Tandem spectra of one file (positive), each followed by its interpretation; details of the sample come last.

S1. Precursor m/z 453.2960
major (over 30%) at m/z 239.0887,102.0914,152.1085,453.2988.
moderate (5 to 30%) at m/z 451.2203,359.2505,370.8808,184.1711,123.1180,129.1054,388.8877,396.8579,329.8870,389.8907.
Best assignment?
Small ions: 152.1085 C9H14NO+, 123.1180 C9H15+. Formula: undetermined. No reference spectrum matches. It comes off at 3.0 min.

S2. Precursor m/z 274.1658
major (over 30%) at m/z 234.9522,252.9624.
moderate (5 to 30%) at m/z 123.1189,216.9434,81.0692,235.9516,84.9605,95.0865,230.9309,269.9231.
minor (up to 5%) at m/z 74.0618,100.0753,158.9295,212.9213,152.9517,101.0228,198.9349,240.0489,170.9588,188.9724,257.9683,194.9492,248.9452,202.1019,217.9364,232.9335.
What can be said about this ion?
Reads as inorganic or metal-containing ion. It comes off at 3.2 min.

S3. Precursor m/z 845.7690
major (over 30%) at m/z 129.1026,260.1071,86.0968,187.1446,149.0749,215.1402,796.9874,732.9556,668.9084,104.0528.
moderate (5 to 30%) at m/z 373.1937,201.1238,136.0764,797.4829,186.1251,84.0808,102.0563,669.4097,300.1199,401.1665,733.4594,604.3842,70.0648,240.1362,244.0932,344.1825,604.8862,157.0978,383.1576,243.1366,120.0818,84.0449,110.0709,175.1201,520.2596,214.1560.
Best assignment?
Small ions: 120.0818 C8H10N+, 102.0563 C4H8NO2+, 86.0968 C5H12N+, 84.0808 C5H10N+, 84.0449 C4H6NO+, 70.0648 C4H8N+. Commonly read as 86.0968 (leucine or isoleucine immonium), 84.0808 (lysine or pipecolate immonium), 70.0648 (proline immonium), though other structures fit. Formula: undetermined. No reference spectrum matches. It comes off at 3.9 min.

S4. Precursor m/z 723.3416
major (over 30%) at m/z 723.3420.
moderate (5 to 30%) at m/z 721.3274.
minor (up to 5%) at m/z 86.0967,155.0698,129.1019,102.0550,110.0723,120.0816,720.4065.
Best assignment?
Small ions: 120.0816 C8H10N+, 102.0550 C4H8NO2+, 86.0967 C5H12N+. Commonly read as 120.0816 (phenylalanine immonium), 86.0967 (leucine or isoleucine immonium), though other structures fit. Formula: undetermined. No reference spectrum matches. It comes off at 4.3 min.

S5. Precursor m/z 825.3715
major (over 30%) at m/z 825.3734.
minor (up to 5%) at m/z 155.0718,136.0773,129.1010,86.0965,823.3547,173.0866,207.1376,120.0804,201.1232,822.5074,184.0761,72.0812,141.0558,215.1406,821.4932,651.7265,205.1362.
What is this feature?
Small ions: 136.0773 C8H10NO+, 86.0965 C5H12N+, 72.0812 C4H10N+. Commonly read as 136.0773 (tyrosine immonium), though other structures fit. Formula: undetermined. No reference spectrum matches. It comes off at 4.4 min.

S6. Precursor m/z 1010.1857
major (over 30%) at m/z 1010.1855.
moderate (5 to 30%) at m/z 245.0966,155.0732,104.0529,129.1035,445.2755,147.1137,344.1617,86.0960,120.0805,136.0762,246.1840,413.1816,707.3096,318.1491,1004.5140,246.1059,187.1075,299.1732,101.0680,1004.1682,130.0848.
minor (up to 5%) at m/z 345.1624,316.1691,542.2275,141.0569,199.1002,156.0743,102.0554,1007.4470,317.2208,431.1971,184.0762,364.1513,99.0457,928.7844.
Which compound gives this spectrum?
Small ions: 129.1035 C6H13N2O+, 102.0554 C4H8NO2+, 99.0457 C5H7O2+, 86.0960 C5H12N+. Formula: undetermined. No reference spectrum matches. It comes off at 4.5 min.

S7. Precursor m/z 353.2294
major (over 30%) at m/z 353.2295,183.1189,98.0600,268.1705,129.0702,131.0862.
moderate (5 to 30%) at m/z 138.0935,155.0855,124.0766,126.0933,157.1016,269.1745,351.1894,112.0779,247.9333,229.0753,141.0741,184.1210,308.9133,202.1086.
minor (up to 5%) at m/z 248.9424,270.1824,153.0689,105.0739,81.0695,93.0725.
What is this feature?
Small ions: 157.1016 C12H13+, 131.0862 C10H11+, 129.0702 C10H9+. Formula: undetermined. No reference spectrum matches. It comes off at 4.7 min.

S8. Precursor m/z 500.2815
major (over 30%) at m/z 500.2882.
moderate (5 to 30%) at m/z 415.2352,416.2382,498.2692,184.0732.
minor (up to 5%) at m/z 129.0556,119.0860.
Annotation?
Small ions: 119.0860 C9H11+. Ranked ion formulas (unconfirmed): C23H43NNaO9+ 0.15. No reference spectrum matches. It comes off at 5.2 min.

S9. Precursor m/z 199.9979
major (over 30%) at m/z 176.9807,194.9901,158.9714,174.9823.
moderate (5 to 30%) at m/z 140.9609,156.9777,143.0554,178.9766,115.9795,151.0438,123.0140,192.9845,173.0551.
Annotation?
Reads as inorganic or metal-containing ion. It comes off at 6.0 min.

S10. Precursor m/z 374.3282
major (over 30%) at m/z 255.2323 [C16H31O2+].
moderate (5 to 30%) at m/z 333.1750,256.2373,351.1880,85.0290 [C4H5O2+],315.1661,374.3274 [precursor],372.3147.
minor (up to 5%) at m/z 334.1792.
What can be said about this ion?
Ion formula probably C21H44NO4+. A better scan would help confirm this. It comes off at 6.2 min.

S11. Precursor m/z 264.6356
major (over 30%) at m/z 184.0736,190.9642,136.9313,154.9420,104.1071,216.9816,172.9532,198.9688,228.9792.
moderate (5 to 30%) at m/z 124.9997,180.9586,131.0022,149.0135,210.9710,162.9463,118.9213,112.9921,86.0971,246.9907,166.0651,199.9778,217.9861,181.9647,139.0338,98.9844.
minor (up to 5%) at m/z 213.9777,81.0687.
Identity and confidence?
Reads as inorganic or metal-containing ion. A better scan would help confirm this. It comes off at 6.4 min.

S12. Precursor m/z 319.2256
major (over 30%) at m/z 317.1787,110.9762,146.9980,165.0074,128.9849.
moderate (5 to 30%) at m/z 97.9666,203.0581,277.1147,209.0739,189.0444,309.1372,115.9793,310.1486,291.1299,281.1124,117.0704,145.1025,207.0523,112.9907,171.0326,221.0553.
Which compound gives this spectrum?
Small ions: 145.1025 C11H13+, 117.0704 C9H9+. Formula: undetermined. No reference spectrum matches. It comes off at 6.5 min.

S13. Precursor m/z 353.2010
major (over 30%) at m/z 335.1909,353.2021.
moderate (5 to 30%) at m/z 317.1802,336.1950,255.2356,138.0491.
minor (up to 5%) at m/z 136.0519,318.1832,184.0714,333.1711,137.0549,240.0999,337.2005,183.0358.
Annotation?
Precursor loses H2O to 335.1909, 2 H2O to 317.1802. Formula: undetermined. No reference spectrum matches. It comes off at 6.5 min.

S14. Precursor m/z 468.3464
major (over 30%) at m/z 294.3171 [C20H40N+].
moderate (5 to 30%) at m/z 295.3201,312.3280 [C20H42NO+],466.3255,155.0135,184.0744 [C5H15NO4P+],387.2273,448.3214,98.9849 [H4O4P+].
minor (up to 5%) at m/z 392.2918 [C20H43NO4P+ loss of C3H8O2],303.6772,240.1009,89.0591,369.2119,313.3303,296.3193,283.1754,142.0296,173.0233,405.2333,133.0956,216.9804,367.2518,425.3165.
Identity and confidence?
Probably LPE O-18:0, C23H50NO6P, as [M+H]+. It comes off at 7.1 min.

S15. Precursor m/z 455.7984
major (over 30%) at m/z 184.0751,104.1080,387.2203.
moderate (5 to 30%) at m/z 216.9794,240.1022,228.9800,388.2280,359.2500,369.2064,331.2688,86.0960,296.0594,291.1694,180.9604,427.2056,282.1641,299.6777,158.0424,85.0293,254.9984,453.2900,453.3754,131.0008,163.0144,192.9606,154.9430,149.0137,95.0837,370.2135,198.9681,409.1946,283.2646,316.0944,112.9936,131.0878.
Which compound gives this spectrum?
Small ions: 104.1080 C5H14NO+, 86.0960 C5H12N+, 85.0293 C4H5O2+. Commonly read as 104.1080 (choline), though other structures fit. Formula: undetermined. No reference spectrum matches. It comes off at 7.1 min.

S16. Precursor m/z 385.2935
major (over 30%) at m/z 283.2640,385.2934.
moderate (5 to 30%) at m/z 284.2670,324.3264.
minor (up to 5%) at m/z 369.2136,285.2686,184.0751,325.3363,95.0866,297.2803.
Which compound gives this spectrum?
Ranked ion formulas (unconfirmed): C22H41O5+ 0.09. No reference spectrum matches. It comes off at 7.2 min.

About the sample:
Organism: Mus musculus
MS platform: impact
Study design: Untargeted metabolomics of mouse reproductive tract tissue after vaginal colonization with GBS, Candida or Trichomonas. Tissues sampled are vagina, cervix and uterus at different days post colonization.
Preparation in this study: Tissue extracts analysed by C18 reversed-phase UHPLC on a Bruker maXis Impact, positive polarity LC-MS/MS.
Material: uterus
Method: C18 RP-UHPLC positive maXis Impact
Treatment: Trichomonas colonization
